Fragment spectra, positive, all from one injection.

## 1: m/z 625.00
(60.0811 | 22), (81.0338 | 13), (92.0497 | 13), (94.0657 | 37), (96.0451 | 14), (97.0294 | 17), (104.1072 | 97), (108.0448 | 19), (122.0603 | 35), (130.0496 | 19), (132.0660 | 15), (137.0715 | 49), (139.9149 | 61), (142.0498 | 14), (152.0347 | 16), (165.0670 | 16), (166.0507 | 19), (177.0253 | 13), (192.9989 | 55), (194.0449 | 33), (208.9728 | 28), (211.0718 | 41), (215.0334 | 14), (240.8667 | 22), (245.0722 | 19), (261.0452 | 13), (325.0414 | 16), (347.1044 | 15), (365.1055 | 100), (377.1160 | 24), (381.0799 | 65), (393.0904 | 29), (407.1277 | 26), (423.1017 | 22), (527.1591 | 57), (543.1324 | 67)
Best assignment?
Likely inorganic or metal-containing ion. This scan alone may not settle the call. tR 0.4 min.

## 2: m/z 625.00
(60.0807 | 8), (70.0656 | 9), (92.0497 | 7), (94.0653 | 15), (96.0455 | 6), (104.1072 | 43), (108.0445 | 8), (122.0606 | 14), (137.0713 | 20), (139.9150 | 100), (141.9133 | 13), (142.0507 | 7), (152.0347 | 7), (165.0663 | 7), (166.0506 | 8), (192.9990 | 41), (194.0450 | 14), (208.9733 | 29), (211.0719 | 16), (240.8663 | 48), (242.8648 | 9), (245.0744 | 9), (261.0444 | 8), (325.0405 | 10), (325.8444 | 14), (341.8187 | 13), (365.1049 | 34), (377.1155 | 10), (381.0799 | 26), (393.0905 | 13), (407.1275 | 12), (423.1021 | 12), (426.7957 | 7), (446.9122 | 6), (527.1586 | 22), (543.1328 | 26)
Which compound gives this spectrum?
Likely inorganic or metal-containing ion. This scan alone may not settle the call. tR 0.4 min.

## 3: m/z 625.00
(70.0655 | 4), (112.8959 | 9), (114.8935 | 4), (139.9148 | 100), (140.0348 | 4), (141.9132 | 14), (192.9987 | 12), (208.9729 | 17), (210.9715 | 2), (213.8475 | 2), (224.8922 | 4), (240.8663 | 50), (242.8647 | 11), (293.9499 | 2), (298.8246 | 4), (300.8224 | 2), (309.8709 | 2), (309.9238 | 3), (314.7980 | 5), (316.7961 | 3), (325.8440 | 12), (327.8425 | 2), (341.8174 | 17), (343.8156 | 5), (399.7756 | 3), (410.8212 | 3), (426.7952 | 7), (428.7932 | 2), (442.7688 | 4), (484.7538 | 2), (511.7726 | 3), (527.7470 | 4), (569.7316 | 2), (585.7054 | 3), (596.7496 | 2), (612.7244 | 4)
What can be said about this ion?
Likely inorganic or metal-containing ion. tR 0.4 min.

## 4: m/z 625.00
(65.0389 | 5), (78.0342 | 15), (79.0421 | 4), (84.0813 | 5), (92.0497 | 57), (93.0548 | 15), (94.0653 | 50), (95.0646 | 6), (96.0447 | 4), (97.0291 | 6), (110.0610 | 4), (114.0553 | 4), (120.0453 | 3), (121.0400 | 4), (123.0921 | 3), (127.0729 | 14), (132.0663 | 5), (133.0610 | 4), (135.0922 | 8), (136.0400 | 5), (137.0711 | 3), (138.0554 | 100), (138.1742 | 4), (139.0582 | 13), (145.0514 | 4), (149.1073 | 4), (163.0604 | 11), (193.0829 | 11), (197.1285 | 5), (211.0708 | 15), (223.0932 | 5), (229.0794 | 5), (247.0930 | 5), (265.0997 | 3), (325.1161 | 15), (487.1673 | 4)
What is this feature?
Likely inorganic or metal-containing ion. This scan alone may not settle the call. tR 0.5 min.

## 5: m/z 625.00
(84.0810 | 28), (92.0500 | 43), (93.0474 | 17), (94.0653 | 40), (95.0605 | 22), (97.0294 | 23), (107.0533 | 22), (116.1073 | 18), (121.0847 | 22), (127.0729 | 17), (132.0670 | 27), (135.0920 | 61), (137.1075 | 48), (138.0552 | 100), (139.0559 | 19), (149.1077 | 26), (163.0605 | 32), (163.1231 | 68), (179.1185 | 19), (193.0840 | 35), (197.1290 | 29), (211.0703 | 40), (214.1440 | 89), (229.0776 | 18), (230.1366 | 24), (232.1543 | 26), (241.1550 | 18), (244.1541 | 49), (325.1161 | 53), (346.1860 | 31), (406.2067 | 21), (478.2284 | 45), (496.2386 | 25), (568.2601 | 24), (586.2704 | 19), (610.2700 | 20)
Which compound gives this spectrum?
Likely inorganic or metal-containing ion. This scan alone may not settle the call. tR 0.5 min.

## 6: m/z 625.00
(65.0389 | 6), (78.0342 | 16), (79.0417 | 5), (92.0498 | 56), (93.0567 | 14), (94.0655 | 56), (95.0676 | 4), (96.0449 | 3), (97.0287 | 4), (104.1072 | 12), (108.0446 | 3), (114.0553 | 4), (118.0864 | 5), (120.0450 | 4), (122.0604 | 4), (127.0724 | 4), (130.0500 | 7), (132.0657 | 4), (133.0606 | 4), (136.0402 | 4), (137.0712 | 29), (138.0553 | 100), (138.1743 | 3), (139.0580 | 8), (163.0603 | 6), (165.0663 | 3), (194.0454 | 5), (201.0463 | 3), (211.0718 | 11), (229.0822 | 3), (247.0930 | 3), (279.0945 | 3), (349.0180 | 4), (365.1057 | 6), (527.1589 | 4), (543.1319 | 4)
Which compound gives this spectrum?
Likely inorganic or metal-containing ion. This scan alone may not settle the call. tR 0.5 min.

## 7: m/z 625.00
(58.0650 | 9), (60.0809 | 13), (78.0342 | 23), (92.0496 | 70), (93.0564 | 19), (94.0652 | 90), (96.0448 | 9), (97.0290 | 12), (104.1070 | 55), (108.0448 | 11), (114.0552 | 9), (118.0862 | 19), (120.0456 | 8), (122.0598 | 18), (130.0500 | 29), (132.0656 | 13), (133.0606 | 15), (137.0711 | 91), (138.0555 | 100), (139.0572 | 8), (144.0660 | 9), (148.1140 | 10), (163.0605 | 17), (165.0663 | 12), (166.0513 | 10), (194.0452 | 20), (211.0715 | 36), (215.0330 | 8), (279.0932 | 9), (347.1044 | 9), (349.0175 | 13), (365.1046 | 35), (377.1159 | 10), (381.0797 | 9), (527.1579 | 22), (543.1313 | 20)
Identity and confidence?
Likely inorganic or metal-containing ion. This scan alone may not settle the call. tR 0.4 min.

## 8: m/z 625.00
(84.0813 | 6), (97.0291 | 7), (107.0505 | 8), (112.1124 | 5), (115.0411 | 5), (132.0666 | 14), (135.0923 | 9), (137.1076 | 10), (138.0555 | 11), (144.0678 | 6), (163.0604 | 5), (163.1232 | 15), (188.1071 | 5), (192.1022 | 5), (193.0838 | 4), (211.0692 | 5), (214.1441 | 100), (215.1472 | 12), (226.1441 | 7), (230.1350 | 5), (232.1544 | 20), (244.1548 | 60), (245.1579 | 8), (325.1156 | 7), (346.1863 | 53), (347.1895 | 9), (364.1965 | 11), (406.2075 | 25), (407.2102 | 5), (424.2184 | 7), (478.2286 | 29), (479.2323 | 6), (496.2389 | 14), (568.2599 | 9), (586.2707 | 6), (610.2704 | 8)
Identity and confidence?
Likely inorganic or metal-containing ion. This scan alone may not settle the call. tR 0.5 min.

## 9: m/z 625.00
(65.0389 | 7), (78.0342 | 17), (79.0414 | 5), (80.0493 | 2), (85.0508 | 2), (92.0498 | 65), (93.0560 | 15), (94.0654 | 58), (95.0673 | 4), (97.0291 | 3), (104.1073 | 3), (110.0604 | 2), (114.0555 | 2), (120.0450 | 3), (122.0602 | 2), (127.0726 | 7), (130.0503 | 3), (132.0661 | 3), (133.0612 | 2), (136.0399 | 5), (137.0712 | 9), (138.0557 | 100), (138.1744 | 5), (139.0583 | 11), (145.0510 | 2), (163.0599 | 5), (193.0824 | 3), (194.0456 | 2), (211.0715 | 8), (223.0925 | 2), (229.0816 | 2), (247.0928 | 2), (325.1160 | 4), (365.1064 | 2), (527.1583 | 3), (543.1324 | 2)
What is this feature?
Likely inorganic or metal-containing ion. This scan alone may not settle the call. tR 0.5 min.

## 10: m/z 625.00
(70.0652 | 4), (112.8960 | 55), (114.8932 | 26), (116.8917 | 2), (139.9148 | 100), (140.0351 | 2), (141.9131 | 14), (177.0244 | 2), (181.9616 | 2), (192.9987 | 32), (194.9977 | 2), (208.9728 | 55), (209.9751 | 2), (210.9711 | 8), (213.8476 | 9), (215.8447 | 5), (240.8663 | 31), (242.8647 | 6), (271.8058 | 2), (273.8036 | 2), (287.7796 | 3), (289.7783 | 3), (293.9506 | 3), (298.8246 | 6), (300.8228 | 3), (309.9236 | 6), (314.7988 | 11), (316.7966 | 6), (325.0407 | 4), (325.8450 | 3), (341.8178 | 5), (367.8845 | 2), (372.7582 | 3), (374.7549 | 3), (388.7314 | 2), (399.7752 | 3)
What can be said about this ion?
Likely inorganic or metal-containing ion. tR 0.4 min.

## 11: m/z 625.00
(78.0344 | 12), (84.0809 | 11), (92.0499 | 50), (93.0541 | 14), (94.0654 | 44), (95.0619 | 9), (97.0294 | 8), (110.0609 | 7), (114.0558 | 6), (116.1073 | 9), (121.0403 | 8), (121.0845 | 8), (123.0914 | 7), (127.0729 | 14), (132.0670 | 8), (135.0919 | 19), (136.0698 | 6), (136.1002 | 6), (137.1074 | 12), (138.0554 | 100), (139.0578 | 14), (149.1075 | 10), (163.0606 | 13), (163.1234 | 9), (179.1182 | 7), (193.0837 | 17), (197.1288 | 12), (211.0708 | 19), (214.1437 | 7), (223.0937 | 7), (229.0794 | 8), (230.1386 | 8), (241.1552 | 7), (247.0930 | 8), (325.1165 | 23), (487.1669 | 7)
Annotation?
Likely inorganic or metal-containing ion. This scan alone may not settle the call. tR 0.5 min.

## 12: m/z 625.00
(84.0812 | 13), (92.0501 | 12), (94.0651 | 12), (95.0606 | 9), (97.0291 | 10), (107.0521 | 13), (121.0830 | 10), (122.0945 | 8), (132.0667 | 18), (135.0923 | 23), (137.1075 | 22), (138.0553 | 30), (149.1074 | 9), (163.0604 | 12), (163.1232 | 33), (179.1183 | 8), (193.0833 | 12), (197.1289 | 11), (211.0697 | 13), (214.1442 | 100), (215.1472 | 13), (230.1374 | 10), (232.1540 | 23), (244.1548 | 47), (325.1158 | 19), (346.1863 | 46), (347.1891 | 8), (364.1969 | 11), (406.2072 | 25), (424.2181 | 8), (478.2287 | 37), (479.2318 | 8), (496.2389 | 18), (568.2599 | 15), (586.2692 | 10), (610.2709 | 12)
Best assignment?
Likely inorganic or metal-containing ion. This scan alone may not settle the call. tR 0.5 min.

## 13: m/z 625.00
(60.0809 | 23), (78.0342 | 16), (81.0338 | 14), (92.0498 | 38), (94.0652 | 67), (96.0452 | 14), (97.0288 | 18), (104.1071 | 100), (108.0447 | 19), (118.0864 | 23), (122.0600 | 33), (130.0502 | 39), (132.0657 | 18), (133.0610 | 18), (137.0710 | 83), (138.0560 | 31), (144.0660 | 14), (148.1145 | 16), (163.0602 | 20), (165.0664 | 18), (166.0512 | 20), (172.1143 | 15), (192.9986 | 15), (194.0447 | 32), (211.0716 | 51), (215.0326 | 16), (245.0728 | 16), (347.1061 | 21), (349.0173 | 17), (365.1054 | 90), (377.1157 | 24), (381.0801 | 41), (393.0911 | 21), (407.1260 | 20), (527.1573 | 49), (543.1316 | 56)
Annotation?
Likely inorganic or metal-containing ion. This scan alone may not settle the call. tR 0.4 min.

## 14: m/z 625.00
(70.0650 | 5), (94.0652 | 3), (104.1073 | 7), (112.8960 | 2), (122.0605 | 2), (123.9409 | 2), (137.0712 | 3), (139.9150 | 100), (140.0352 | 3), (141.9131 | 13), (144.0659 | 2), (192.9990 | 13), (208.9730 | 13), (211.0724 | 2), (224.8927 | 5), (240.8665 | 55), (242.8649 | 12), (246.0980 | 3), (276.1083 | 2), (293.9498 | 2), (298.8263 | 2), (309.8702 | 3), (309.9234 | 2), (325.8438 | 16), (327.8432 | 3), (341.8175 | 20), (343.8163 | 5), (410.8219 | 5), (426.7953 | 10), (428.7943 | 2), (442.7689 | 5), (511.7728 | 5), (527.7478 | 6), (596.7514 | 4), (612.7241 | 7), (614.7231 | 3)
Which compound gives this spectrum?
Likely inorganic or metal-containing ion. tR 0.4 min.

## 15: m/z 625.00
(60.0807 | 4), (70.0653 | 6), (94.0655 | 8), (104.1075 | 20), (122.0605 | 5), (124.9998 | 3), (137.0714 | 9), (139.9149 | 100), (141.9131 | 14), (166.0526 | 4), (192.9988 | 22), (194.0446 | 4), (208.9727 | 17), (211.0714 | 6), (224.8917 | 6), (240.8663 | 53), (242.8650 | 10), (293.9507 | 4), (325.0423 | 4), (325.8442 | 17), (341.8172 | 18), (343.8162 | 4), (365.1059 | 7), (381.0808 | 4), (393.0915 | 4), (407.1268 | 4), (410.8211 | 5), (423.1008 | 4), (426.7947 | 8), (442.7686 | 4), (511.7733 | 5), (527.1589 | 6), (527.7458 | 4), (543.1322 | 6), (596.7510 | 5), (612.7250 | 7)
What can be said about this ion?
Likely inorganic or metal-containing ion. This scan alone may not settle the call. tR 0.4 min.

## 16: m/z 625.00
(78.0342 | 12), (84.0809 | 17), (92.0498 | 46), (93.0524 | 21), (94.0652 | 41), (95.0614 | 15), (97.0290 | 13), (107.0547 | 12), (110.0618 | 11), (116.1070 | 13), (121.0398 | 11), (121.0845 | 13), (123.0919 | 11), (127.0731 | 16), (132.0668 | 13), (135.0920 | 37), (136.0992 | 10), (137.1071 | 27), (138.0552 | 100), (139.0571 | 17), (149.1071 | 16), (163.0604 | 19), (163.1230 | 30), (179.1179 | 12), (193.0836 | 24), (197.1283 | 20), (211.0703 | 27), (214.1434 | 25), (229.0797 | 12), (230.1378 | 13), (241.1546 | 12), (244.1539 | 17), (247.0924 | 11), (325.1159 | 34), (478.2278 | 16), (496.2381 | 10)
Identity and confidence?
Likely inorganic or metal-containing ion. This scan alone may not settle the call. tR 0.5 min.

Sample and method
Source given for the study: cover crops
Sample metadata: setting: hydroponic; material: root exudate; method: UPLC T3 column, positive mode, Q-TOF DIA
Dataset: CoverCrop RootExudates LCMS/MS DIA
